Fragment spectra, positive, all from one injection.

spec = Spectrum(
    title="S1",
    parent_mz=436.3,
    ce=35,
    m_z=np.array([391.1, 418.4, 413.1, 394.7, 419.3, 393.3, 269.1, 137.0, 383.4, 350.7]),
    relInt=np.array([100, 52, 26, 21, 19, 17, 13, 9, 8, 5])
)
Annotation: Ion formula probably C26H46NO4+. This spectrum alone may not be enough to confirm it. tR 46.2 min.

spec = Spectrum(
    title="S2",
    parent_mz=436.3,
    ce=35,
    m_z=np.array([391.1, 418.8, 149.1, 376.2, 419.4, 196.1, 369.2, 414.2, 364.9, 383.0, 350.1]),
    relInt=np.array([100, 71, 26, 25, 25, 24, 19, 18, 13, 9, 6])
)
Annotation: Ion formula probably C26H46NO4+. This spectrum alone may not be enough to confirm it. tR 46.3 min.

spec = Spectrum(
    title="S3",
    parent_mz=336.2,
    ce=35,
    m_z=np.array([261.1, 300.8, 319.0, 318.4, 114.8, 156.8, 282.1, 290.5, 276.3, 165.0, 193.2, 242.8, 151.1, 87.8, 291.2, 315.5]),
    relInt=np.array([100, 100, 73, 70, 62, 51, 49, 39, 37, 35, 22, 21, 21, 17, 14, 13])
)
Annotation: Ion formula probably C15H30NO7+. This spectrum alone may not be enough to confirm it. tR 47.0 min.

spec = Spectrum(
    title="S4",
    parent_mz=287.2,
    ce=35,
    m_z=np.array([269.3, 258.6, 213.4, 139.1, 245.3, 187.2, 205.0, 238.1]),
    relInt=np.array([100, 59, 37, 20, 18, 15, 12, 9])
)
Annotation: Ion formula probably C16H31O4+. This spectrum alone may not be enough to confirm it. tR 51.4 min.

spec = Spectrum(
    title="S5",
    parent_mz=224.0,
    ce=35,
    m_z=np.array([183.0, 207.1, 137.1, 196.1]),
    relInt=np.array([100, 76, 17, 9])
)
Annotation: Likely inorganic or metal-containing ion. This scan alone may not settle the call. (p = 0.77) The spectrum may be mixed. tR 51.4 min.

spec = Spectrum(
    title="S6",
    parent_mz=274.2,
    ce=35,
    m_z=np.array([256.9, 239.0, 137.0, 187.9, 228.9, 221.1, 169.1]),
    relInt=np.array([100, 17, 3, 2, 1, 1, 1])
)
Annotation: Ion formula probably C13H24NO5+. This spectrum alone may not be enough to confirm it. tR 51.8 min.

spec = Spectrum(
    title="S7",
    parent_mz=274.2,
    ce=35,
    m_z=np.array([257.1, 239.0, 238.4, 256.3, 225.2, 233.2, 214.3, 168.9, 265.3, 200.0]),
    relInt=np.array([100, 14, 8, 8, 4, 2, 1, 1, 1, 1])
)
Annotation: Ion formula probably C13H24NO5+. This spectrum alone may not be enough to confirm it. tR 51.8 min.

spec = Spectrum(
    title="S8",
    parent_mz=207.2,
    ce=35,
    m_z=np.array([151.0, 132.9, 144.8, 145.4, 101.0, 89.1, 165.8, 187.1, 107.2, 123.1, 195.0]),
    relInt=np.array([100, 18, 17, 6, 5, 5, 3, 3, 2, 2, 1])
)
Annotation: Ion formula probably C10H23O4+. This spectrum alone may not be enough to confirm it. tR 52.6 min.

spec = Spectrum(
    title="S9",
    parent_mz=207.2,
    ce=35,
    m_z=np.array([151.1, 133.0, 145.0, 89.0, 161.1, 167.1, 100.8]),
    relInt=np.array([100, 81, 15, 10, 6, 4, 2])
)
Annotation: Ion formula probably C10H23O4+. This spectrum alone may not be enough to confirm it. tR 53.1 min.

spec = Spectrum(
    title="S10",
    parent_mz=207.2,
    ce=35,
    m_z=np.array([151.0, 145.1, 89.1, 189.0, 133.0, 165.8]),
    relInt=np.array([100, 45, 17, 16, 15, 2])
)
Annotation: Ion formula probably C10H23O4+. This spectrum alone may not be enough to confirm it. tR 53.1 min.

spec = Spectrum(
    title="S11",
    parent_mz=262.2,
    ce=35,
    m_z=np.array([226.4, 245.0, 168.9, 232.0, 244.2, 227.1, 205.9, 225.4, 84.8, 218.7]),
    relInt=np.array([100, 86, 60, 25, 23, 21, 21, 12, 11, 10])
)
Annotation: Ion formula probably C12H24NO5+. This spectrum alone may not be enough to confirm it. tR 53.1 min.

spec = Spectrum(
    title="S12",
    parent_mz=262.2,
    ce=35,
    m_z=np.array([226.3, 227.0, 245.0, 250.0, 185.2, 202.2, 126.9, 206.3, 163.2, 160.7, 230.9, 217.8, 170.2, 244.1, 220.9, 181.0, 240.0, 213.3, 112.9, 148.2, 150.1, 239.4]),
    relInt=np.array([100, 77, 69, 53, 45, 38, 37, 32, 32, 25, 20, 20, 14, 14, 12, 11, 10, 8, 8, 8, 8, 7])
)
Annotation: Ion formula probably C12H24NO5+. This spectrum alone may not be enough to confirm it. The spectrum may be mixed. tR 53.5 min.

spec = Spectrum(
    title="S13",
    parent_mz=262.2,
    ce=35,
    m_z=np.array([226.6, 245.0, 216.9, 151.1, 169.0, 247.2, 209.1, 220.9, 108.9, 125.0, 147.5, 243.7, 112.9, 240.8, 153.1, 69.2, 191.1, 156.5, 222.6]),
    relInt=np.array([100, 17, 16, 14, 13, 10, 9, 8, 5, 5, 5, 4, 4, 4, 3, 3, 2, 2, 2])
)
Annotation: Ion formula probably C12H24NO5+. This spectrum alone may not be enough to confirm it. tR 53.6 min.

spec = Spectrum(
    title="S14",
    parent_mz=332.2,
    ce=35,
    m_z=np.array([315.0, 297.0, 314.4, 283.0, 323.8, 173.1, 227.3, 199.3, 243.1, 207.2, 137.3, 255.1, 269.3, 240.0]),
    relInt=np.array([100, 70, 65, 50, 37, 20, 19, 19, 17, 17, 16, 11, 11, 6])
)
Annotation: Ion formula probably C16H30NO6+. This spectrum alone may not be enough to confirm it. The spectrum may be mixed. tR 53.9 min.

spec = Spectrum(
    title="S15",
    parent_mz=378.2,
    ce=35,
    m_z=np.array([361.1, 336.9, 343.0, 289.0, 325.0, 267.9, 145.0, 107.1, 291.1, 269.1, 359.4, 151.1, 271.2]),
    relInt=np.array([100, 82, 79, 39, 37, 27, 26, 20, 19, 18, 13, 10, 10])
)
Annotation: Ion formula probably C18H36NO7+. This spectrum alone may not be enough to confirm it. tR 54.2 min.

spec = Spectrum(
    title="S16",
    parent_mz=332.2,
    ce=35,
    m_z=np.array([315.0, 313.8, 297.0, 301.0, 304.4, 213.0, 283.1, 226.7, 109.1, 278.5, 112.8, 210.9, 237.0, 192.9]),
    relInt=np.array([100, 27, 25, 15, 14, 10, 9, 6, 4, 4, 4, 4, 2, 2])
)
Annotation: Ion formula probably C16H30NO6+. This spectrum alone may not be enough to confirm it. tR 54.7 min.

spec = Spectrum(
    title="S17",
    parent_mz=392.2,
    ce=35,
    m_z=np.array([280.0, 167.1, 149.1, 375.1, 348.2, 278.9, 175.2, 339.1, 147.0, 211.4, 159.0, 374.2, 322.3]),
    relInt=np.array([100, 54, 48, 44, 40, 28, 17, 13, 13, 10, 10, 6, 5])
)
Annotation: Ion formula probably C18H34NO8+. This spectrum alone may not be enough to confirm it. The spectrum may be mixed. tR 55.0 min.

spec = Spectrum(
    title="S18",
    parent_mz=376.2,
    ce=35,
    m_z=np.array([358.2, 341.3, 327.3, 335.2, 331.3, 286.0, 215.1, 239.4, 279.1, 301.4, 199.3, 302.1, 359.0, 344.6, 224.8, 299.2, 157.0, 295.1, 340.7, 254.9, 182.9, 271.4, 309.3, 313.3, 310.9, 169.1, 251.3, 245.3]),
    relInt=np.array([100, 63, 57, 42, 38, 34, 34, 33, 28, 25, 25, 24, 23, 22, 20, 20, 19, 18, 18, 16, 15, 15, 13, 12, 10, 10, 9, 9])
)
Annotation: Ion formula probably C18H34NO7+. This spectrum alone may not be enough to confirm it. tR 55.5 min.

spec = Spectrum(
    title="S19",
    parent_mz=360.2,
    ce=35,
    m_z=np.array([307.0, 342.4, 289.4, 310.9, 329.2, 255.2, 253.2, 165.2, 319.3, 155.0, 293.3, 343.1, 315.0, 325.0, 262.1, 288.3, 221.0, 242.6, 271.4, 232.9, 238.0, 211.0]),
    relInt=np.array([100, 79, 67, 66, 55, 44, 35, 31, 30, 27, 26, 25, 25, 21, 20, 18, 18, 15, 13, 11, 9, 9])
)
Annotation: Ion formula probably C18H34NO6+. This spectrum alone may not be enough to confirm it. The spectrum may be mixed. tR 56.3 min.

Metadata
MS platform: LTQ-FT (Thermo Fisher Scientific)
Sample metadata: blank injection
Data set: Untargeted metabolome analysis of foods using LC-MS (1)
